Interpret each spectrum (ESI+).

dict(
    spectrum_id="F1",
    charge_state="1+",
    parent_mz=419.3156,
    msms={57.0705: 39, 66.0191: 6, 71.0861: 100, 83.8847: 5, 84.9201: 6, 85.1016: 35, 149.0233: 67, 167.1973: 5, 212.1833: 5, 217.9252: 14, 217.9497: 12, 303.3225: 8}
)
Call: Tentative formulas, best first: C26H43O4+ (58% of fragment height). If right, neutral C26H42O4, [M+H]+. Under C26H43O4+: fragment formulas: 149.0233 C8H5O3+, 85.1016 C6H13+, 71.0861 C5H11+, 57.0705 C4H9+. Eluted at 427 s.

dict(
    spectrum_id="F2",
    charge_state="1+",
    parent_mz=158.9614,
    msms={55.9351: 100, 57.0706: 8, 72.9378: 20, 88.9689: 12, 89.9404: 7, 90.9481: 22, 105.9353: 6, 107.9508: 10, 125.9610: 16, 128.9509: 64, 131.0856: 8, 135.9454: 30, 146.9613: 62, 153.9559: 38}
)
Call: Likely inorganic or metal-containing ion. Eluted at 391 s.

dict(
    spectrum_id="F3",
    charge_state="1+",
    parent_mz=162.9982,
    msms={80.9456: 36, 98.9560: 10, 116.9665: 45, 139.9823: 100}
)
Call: Likely inorganic or metal-containing ion. Eluted at 397 s.

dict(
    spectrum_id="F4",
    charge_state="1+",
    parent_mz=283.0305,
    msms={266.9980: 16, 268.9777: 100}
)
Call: Likely inorganic or metal-containing ion. Eluted at 403 s.

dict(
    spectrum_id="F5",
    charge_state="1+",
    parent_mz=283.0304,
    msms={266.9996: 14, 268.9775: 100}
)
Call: Likely inorganic or metal-containing ion. Eluted at 393 s.

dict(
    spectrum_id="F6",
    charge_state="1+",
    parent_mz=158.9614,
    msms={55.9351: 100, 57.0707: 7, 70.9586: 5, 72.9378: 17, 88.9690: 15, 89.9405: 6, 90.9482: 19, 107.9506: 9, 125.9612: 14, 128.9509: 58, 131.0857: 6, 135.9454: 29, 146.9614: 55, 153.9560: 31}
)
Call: Likely inorganic or metal-containing ion. Eluted at 397 s.

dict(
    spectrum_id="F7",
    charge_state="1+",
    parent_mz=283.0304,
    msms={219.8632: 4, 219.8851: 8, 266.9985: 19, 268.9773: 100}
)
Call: Likely inorganic or metal-containing ion. Eluted at 419 s.

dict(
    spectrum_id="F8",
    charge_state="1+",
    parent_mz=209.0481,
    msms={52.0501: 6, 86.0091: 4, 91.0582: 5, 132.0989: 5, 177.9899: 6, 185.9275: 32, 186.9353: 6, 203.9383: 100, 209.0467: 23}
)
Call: Likely inorganic or metal-containing ion. This scan alone may not settle the call. Eluted at 410 s.

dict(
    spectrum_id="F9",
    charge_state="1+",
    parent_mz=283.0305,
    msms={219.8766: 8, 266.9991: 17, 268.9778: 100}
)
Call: Likely inorganic or metal-containing ion. Eluted at 408 s.

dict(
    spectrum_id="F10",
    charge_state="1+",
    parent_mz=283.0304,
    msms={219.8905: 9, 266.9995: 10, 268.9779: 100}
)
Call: Likely inorganic or metal-containing ion. Eluted at 424 s.

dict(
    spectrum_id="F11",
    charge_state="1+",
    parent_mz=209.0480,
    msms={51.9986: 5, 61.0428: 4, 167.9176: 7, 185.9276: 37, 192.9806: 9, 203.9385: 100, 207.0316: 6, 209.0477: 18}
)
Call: Likely inorganic or metal-containing ion. Eluted at 389 s.

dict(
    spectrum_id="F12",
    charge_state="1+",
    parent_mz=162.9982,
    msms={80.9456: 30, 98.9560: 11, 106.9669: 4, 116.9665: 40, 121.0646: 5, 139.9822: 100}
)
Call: Likely inorganic or metal-containing ion. Eluted at 429 s.

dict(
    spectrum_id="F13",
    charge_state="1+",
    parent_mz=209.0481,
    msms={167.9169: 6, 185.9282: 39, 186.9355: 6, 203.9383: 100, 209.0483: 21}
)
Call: Likely inorganic or metal-containing ion. This scan alone may not settle the call. Eluted at 400 s.

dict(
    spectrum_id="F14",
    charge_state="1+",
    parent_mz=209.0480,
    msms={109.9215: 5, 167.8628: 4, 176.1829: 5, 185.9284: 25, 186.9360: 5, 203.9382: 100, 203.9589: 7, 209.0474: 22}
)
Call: Likely inorganic or metal-containing ion. This scan alone may not settle the call. Eluted at 395 s.

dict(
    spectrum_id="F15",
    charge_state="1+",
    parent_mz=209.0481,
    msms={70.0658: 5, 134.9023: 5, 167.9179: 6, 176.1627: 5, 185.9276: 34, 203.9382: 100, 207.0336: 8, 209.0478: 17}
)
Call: Likely inorganic or metal-containing ion. Eluted at 426 s.

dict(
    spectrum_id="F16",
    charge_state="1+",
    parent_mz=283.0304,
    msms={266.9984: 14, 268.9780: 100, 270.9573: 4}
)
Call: Likely inorganic or metal-containing ion. Eluted at 414 s.

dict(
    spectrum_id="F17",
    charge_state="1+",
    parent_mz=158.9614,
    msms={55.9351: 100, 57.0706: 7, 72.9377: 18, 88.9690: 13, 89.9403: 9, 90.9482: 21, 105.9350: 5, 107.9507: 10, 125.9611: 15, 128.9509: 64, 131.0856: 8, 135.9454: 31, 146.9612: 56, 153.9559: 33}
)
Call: Likely inorganic or metal-containing ion. Eluted at 422 s.

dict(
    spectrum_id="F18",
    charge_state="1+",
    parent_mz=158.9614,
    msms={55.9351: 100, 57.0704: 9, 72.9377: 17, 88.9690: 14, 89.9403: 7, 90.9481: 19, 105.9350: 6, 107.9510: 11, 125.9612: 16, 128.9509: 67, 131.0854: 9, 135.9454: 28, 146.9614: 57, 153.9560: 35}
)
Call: Likely inorganic or metal-containing ion. Eluted at 402 s.

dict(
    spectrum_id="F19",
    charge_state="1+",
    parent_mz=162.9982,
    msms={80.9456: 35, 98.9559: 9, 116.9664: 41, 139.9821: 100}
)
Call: Likely inorganic or metal-containing ion. Eluted at 418 s.

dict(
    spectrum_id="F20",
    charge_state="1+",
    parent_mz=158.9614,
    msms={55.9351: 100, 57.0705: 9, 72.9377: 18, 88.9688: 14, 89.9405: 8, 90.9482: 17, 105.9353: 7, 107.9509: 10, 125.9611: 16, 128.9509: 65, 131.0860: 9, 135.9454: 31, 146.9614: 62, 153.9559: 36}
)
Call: Likely inorganic or metal-containing ion. Eluted at 415 s.

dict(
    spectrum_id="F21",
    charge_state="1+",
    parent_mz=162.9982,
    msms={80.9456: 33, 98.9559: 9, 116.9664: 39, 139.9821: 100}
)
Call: Likely inorganic or metal-containing ion. Eluted at 413 s.

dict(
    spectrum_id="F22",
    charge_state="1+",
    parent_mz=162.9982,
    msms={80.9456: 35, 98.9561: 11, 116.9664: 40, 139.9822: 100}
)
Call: Likely inorganic or metal-containing ion. Eluted at 403 s.

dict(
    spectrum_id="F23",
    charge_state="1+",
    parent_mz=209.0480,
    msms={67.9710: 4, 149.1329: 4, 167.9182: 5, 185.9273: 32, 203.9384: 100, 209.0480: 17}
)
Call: Likely inorganic or metal-containing ion. This scan alone may not settle the call. Eluted at 421 s.

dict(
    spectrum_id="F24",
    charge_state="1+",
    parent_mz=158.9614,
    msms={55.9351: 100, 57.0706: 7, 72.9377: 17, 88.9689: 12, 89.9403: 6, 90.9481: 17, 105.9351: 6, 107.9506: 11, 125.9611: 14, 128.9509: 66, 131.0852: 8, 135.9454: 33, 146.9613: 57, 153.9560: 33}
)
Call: Likely inorganic or metal-containing ion. Eluted at 427 s.

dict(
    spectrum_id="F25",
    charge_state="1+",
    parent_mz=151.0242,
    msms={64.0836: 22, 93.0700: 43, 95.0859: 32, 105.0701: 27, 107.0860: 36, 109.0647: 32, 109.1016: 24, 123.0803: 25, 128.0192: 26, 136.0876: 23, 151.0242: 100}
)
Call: Ion formula probably C4H7O6+. May be an in-source fragment. Some main peaks are unassigned, so the spectrum may be mixed. Eluted at 420 s.

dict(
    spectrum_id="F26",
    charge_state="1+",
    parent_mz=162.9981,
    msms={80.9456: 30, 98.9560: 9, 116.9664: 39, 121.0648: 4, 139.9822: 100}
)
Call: Likely inorganic or metal-containing ion. Eluted at 392 s.

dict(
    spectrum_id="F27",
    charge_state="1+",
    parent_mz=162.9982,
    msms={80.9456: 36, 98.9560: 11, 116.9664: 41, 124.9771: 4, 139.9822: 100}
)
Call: Likely inorganic or metal-containing ion. Eluted at 424 s.

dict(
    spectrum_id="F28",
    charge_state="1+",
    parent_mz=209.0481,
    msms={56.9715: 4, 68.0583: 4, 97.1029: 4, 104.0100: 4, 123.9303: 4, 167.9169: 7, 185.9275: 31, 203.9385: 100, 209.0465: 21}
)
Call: Likely inorganic or metal-containing ion. This scan alone may not settle the call. Eluted at 405 s.

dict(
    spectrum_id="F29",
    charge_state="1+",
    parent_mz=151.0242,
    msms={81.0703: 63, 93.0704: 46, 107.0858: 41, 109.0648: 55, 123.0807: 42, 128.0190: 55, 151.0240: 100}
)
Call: Ion formula probably C4H7O6+. May be an in-source fragment. Some main peaks are unassigned, so the spectrum may be mixed. Eluted at 409 s.

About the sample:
Sample origin: Pleurocapsa sp. PCC 7327
MS platform: Q Exactive HF
Material: culture supernatant (SPE)
Method: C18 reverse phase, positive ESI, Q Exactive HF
Extract: solid-phase extraction of supernatant
Data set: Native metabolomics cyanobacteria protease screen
